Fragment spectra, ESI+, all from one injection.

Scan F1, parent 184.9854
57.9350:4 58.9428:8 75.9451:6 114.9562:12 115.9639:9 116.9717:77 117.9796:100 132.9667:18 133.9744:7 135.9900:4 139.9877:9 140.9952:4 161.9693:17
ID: Reads as inorganic or metal-containing ion. Confidence 0.80. tR 487 s.

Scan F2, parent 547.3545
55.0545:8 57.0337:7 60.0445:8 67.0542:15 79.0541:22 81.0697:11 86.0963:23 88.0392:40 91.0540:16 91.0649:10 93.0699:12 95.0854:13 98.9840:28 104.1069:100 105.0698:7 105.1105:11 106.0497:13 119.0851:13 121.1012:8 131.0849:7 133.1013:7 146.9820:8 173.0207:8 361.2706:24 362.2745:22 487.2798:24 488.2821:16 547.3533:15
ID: Tentatively the lipid LPC 18:0 (C26H54NO7P, [M+Na]+). The selected precursor is its M+1 isotope peak. Confidence 0.53. tR 494 s.

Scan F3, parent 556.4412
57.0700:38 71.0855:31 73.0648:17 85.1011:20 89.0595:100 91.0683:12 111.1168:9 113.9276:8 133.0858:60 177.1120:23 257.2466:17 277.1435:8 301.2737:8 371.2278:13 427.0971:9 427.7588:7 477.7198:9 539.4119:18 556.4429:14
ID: Likely Octaethylene glycol monododecyl ether, CCCCCCCCCCCCOCCOCCOCCOCCOCCOCCOCCOCCO or a close isomer (C28H58O9, [M+NH4]+). Likely class: Organooxygen compounds. Confidence 0.72. tR 496 s.
Peaks:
- 57.0700 C4H9+
- 71.0855 C5H11+
- 73.0648 C4H9O+
- 85.1011 C6H13+
- 89.0595 C4H9O2+
- 111.1168 C8H15+
- 133.0858 C6H13O3+
- 177.1120 C8H17O4+
- 257.2466 C16H33O2+
- 301.2737 C18H37O3+
- 371.2278 C16H35O9+
- 556.4429 C28H62NO9+ precursor
Ranked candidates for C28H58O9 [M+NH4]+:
- Octaethylene glycol monododecyl ether, CCCCCCCCCCCCOCCOCCOCCOCCOCCOCCOCCOCCO: 0.72
- other: 0.28

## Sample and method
Source: Mus musculus
Instrument: Q Exactive
Genotype: wild type
Material: kidney
Extract: 70% methanol
Title: BAAT knockout mouse metabolome
